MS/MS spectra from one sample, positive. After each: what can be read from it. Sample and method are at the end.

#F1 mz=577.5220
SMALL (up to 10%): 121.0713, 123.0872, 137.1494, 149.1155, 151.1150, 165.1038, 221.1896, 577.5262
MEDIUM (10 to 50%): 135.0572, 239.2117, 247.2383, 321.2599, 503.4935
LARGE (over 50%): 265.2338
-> The ion is C37H69O4+. A better scan would help confirm this. Some main peaks are unassigned, so the spectrum may be mixed. RT = 21.0 min

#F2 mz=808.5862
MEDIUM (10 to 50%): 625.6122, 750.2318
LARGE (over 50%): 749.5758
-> Best ion formula, uncertain: C44H84NNaO8P+. A better scan would help confirm this. RT = 20.9 min

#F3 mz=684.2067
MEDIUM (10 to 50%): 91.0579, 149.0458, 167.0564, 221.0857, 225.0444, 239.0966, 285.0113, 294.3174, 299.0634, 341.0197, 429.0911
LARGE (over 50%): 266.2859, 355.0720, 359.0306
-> Reads as siloxane background ion. RT = 22.1 min

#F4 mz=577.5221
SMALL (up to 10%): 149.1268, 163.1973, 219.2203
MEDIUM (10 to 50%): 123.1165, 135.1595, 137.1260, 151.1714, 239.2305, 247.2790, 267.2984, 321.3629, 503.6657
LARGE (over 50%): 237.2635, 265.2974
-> The ion is C37H69O4+. A better scan would help confirm this. Some main peaks are unassigned, so the spectrum may be mixed. RT = 21.2 min

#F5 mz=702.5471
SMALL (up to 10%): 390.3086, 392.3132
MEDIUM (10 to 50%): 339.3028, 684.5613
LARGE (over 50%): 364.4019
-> The ion is C39H77NO7P+. A better scan would help confirm this. Some main peaks are unassigned, so the spectrum may be mixed. RT = 22.0 min

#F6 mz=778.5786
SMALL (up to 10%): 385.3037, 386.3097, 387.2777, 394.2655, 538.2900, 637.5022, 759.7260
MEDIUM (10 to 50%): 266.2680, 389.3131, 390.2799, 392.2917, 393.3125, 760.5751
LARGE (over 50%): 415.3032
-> Best ion formula, uncertain: C45H81NO7P+. RT = 21.8 min.
Peaks:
- 390.2799 C20H41NO4P+
- 415.3032 C30H39O+

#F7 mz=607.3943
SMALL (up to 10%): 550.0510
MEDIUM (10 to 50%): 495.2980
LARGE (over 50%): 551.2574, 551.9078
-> Best ion formula, uncertain: C38H56O4P+. A better scan would help confirm this. Some main peaks are unassigned, so the spectrum may be mixed. RT = 21.4 min

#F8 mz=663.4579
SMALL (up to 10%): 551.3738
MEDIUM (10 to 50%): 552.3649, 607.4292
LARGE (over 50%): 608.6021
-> The ion is C42H64O4P+. A better scan would help confirm this. Some main peaks are unassigned, so the spectrum may be mixed. RT = 21.4 min

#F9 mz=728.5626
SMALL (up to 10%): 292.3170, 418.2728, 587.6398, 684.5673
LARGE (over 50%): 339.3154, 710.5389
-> Likely formula C41H78NO7P ([M+H]+, ion C41H79NO7P+). A better scan would help confirm this. RT = 22.0 min.
Peaks:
- 418.2728 C21H41NO5P+

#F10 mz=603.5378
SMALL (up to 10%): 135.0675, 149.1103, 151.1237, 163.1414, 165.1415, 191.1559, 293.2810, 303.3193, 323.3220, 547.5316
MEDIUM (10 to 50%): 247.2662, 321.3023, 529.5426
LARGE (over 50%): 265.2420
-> Best ion formula, uncertain: C39H71O4+. A better scan would help confirm this. Some main peaks are unassigned, so the spectrum may be mixed. RT = 21.2 min

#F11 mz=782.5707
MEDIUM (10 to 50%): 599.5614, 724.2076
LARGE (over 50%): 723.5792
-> Best ion formula, uncertain: C42H82NNaO8P+. RT = 20.8 min

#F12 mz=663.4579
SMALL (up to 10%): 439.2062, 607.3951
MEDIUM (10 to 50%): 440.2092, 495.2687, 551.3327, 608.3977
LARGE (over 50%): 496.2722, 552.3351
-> [M+H]+ of C42H63O4P, probably Tris(2,4-di-tert-butylphenyl)phosphate, CC(C)(C)c1ccc(OP(=O)(Oc2ccc(C(C)(C)C)cc2C(C)(C)C)Oc2ccc(C(C)(C)C)cc2C(C)(C)C)c(C(C)(C)C)c1. RT = 21.5 min

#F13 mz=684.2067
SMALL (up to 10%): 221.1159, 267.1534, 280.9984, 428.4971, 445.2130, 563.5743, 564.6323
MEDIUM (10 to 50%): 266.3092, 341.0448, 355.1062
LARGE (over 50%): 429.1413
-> Reads as siloxane background ion. A better scan would help confirm this. RT = 22.1 min

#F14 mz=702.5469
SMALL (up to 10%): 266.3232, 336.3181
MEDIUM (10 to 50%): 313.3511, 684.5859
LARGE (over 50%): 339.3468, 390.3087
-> The ion is C39H77NO7P+. A better scan would help confirm this. RT = 21.9 min

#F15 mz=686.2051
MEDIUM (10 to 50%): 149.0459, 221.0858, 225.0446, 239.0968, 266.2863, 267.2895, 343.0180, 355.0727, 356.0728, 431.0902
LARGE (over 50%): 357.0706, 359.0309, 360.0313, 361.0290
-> Reads as siloxane background ion. RT = 21.9 min

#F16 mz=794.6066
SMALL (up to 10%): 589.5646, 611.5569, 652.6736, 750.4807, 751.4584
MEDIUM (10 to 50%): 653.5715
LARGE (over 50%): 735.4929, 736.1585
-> The ion is C44H86NNaO7P+. A better scan would help confirm this. Some main peaks are unassigned, so the spectrum may be mixed. RT = 21.9 min

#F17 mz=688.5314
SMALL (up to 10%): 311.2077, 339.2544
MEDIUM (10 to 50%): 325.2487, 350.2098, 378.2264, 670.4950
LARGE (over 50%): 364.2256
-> Likely formula C38H74NO7P ([M+H]+, ion C38H75NO7P+). Class: Glycerophospholipids. A better scan would help confirm this. RT = 21.2 min.
Peaks:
- 339.2544 C20H35O4+
- 350.2098 C16H33NO5P+
- 364.2256 C17H35NO5P+
- 670.4950 C38H71O7P+•

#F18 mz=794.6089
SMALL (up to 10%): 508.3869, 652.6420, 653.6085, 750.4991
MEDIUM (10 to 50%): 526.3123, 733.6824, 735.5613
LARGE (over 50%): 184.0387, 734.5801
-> Best ion formula, uncertain: C46H85NO7P+. A better scan would help confirm this. RT = 21.7 min.
Peaks:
- 184.0387 C4H11NO5P+
- 735.5613 C43H78NO6P+•

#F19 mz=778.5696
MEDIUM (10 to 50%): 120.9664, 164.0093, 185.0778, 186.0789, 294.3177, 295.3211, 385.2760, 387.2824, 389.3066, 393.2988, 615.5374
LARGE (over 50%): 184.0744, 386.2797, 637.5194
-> Best ion formula, uncertain: C45H79NO7P+. What was isolated is the M+2 isotope of that ion. RT = 21.6 min

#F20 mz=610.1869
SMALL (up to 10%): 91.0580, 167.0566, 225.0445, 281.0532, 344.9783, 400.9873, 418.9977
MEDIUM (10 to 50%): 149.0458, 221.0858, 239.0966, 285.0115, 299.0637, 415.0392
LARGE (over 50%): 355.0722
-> Reads as siloxane background ion. RT = 20.9 min

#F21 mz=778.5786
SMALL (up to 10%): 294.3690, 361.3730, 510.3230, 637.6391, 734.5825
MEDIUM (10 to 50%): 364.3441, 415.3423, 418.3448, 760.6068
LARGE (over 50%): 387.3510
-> Best ion formula, uncertain: C45H81NO7P+. RT = 22.1 min.
Peaks:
- 387.3510 C26H45NO+•

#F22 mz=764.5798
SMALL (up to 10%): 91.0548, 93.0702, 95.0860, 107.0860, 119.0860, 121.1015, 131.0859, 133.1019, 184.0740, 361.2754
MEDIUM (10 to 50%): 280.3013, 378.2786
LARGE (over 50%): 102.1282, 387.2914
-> By mass alone: 119.0860 C9H11+, 102.1282 C6H16N+, 95.0860 C7H11+, 93.0702 C7H9+. Formula: undetermined. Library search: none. RT = 21.4 min

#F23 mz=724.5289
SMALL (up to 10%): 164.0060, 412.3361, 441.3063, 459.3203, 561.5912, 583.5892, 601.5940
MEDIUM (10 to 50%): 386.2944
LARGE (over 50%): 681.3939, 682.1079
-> The ion is C39H76NNaO7P+. A better scan would help confirm this. Some main peaks are unassigned, so the spectrum may be mixed. RT = 21.9 min

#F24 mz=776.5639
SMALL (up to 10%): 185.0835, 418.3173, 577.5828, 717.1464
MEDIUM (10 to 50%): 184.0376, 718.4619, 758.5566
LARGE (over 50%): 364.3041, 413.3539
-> Best ion formula, uncertain: C45H79NO7P+. A better scan would help confirm this. RT = 21.1 min

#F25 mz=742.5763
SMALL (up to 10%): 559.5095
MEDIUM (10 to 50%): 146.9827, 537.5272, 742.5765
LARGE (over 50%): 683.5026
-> Likely formula C40H82NO7P ([M+Na]+, ion C40H82NNaO7P+). RT = 21.8 min.
Peaks:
- 146.9827 C2H5NaO4P+
- 537.5272 C35H69O3+
- 559.5095 C35H68NaO3+
- 683.5026 C37H73NaO7P+
- 742.5765 precursor

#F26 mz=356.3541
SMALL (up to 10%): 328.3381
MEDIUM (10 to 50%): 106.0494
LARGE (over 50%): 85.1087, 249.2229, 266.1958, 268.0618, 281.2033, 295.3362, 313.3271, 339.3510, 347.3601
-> Likely formula C22H45NO2 ([M+H]+, ion C22H46NO2+). RT = 21.5 min

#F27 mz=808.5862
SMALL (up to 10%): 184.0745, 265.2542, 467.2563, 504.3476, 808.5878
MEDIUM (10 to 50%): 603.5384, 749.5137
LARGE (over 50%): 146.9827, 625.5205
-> Likely formula C44H84NO8P ([M+Na]+, ion C44H84NNaO8P+). RT = 20.9 min.
Peaks:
- 146.9827 C2H5NaO4P+
- 265.2542 C18H33O+
- 467.2563 C23H41NaO6P+
- 603.5384 C39H71O4+
- 749.5137 C41H75NaO8P+
- 808.5878 precursor

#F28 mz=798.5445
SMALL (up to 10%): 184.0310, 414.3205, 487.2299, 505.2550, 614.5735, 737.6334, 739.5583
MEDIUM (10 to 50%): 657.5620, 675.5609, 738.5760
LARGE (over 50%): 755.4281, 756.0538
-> The ion is C45H78NNaO7P+. A better scan would help confirm this. Some main peaks are unassigned, so the spectrum may be mixed. RT = 21.7 min

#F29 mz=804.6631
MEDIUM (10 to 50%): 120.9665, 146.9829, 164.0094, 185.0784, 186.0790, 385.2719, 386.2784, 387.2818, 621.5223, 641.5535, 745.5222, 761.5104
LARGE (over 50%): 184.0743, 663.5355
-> Formula: undetermined. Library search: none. RT = 21.7 min

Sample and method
Organism: Homo sapiens
Mass spectrometer: LTQ Orbitrap Velos
Study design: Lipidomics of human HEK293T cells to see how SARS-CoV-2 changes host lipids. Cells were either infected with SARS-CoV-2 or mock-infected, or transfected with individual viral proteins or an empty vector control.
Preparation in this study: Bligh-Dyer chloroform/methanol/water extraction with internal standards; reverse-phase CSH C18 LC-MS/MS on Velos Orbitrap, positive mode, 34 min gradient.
This injection: treatment: viral protein NSP1 plasmid; strain: HEK293T; material: cells; time: 48 h
Dataset: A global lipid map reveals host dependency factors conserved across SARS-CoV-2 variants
